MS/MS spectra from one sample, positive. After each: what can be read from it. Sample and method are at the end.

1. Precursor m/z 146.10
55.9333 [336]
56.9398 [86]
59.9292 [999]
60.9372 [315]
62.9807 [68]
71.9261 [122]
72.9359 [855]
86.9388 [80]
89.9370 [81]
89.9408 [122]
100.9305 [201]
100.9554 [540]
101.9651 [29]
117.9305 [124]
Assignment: Likely inorganic or metal-containing ion. RT 9.9 min.

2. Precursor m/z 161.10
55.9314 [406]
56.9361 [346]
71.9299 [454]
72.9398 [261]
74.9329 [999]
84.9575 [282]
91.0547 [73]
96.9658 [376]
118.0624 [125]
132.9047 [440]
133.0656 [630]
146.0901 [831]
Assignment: Likely inorganic or metal-containing ion. A better scan would help confirm this. RT 10.0 min.

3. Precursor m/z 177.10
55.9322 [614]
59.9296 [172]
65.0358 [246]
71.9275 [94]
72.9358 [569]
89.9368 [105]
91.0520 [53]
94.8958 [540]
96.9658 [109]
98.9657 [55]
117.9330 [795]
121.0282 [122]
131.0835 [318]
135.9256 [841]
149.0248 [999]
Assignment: Likely inorganic or metal-containing ion. A better scan would help confirm this. RT 10.0 min.

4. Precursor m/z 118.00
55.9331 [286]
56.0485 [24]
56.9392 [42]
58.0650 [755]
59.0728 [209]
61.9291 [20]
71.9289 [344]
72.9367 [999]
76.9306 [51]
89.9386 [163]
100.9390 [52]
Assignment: Likely inorganic or metal-containing ion. RT 10.0 min.

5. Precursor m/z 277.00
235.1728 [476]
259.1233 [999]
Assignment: Likely inorganic or metal-containing ion. A better scan would help confirm this. RT 10.0 min.

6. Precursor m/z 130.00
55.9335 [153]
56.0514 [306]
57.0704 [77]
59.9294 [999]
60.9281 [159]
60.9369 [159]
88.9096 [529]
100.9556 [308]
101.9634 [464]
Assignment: Likely inorganic or metal-containing ion. RT 10.0 min.

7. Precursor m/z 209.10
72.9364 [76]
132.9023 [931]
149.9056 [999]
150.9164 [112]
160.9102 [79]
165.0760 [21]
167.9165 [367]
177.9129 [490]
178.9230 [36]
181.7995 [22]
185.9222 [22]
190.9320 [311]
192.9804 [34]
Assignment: Likely inorganic or metal-containing ion. RT 10.0 min.

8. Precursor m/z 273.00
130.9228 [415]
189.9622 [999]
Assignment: Likely inorganic or metal-containing ion. A better scan would help confirm this. RT 10.0 min.

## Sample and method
Instrument: ABI Sciex 5600 TripleTOF
Run type: standard
Run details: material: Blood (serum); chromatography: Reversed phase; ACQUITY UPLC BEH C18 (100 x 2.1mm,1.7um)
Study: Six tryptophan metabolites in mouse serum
